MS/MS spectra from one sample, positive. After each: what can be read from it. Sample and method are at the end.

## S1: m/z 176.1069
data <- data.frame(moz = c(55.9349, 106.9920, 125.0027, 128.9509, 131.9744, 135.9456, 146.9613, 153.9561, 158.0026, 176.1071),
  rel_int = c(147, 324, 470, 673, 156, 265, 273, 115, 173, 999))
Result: Formula: undetermined. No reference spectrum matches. Eluted at 1.2 min.

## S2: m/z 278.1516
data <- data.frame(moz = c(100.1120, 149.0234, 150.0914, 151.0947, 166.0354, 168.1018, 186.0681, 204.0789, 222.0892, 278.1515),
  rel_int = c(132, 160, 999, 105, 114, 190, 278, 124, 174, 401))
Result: Precursor loses C4H8 to 222.0892. Fragments with one fitting formula: 150.0914 C9H12NO+, 100.1120 C6H14N+. Formula candidates: C12H25NO4P+ 0.44. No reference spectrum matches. Eluted at 1.2 min.

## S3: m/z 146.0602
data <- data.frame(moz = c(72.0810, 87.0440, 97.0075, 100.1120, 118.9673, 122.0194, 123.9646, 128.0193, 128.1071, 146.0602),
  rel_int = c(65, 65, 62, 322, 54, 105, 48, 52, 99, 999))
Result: Composition C9H8NO+; not identified further. This scan alone may not settle the call. Eluted at 1.1 min.

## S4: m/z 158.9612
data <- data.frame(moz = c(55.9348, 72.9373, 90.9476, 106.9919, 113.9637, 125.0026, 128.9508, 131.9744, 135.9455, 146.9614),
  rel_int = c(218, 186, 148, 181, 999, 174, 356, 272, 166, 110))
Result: Reads as inorganic or metal-containing ion. (p = 0.80). Eluted at 1.0 min.

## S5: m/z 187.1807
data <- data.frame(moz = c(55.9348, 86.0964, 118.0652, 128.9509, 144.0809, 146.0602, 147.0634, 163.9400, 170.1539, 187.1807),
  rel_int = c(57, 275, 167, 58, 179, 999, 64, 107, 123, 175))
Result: Likely formula C10H22N2O ([M+H]+, ion C10H23N2O+). Some main peaks are unassigned, so the spectrum may be mixed. Eluted at 1.0 min.

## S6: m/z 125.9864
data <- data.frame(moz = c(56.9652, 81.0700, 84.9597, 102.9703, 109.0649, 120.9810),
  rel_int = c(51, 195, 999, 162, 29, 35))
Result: Reads as calcium adduct ion (CaC3H4NO2+). (p = 0.65). Eluted at 0.9 min.

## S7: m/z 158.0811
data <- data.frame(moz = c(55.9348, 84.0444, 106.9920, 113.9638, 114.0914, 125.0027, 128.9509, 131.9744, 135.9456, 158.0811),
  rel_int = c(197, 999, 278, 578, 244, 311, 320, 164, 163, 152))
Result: Likely formula C7H11NO3 ([M+H]+, ion C7H12NO3+). Some main peaks are unassigned, so the spectrum may be mixed. Eluted at 1.2 min.

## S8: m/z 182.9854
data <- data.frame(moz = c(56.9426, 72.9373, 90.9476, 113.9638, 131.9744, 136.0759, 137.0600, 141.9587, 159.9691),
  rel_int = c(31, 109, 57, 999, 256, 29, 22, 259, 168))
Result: Reads as inorganic or metal-containing ion. (p = 0.80). Eluted at 1.2 min.

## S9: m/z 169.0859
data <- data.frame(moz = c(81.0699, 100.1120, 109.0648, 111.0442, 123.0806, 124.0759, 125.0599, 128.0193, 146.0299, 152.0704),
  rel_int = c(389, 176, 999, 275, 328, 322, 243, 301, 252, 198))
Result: Composition C9H13O3+; not identified further. This scan alone may not settle the call. (p = 0.97). Eluted at 1.2 min.
Assigned peaks: 125.0599: C7H9O2+ | 123.0806: C8H11O+ | 111.0442: C6H7O2+ | 109.0648: C7H9O+ | 81.0699: C6H9+

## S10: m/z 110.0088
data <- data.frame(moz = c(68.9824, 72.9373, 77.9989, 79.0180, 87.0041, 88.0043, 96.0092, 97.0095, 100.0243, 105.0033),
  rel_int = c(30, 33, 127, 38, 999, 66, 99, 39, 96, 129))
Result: Reads as magnesium adduct ion (MgC3H4NO2+). (p = 0.94). Eluted at 1.2 min.

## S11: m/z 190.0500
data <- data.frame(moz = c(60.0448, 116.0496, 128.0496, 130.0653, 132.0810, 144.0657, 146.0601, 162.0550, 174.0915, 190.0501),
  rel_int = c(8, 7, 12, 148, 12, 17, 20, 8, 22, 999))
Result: Likely formula C10H7NO3 ([M+H]+, ion C10H8NO3+). This scan alone may not settle the call. (p = 0.79). Eluted at 1.2 min.
Assigned peaks: 190.0501: precursor | 162.0550: C9H8NO2+ | 146.0601: C9H8NO+ | 128.0496: C9H6N+ | 116.0496: C8H6N+

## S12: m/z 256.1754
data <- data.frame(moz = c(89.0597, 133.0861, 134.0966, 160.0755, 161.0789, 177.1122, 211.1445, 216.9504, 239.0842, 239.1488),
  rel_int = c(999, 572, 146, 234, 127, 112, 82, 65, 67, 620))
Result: Tentatively pentaethylene glycol, OCCOCCOCCOCCOCCO (C10H22O6, [M+NH4]+). (p = 0.54). Eluted at 1.0 min.
Assigned peaks: 239.1488: C10H23O6+ | 177.1122: C8H17O4+ | 133.0861: C6H13O3+ | 89.0597: C4H9O2+
Ranked candidates for C10H22O6 [M+NH4]+: pentaethylene glycol, OCCOCCOCCOCCOCCO (0.54) | other (0.46)

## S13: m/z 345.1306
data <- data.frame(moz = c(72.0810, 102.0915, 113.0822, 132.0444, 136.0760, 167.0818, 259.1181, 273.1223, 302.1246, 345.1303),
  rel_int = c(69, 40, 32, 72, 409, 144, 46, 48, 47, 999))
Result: Precursor loses HNCO to 302.1246. Fragments with one fitting formula: 167.0818 C8H11N2O2+, 136.0760 C8H10NO+, 113.0822 C4H9N4+, 102.0915 C5H12NO+, 72.0810 C4H10N+. Formula candidates: C15H17N6O4+ 0.14. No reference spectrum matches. Eluted at 1.1 min.

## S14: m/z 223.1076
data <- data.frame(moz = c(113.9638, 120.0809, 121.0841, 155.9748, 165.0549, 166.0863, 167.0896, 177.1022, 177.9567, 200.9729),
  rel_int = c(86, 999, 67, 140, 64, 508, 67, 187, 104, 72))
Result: [M+H]+ of C11H14N2O3; probably Glycyl-phenylalanine, NCC(=O)NC(Cc1ccccc1)C(=O)O or a near isomer. (p = 0.87). Eluted at 0.9 min.
Assigned peaks: 177.1022: C10H13N2O+ | 166.0863: C9H12NO2+ | 165.0549: C9H9O3+ | 120.0809: C8H10N+
Ranked candidates for C11H14N2O3 [M+H]+: Glycyl-phenylalanine, NCC(=O)NC(Cc1ccccc1)C(=O)O (0.87) | other (0.13)

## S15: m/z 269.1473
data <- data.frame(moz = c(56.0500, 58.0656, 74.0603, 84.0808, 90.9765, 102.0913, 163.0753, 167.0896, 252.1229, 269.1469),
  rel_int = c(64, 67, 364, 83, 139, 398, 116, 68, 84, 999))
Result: [M+Na]+ of C11H22N2O4; a weak lead is CCOC(=O)C(NC(=O)C(N)C(C)C)C(C)O or something close to it. Class: Carboxylic acids and derivatives. Another ion of the same compound would help confirm this. (p = 0.69). Eluted at 1.0 min.
Assigned peaks: 269.1469: precursor | 163.0753: C10H11O2+ | 102.0913: C5H12NO+ | 84.0808: C5H10N+ | 74.0603: C3H8NO+ | 58.0656: C3H8N+ | 56.0500: C3H6N+

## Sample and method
Organism or sample type: Homo sapiens
MS platform: Q Exactive
Study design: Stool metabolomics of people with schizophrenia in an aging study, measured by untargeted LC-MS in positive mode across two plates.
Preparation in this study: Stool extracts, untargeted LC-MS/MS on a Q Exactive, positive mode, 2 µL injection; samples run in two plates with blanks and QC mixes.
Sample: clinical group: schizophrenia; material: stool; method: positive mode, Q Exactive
Study: Schizophrenia and aging study
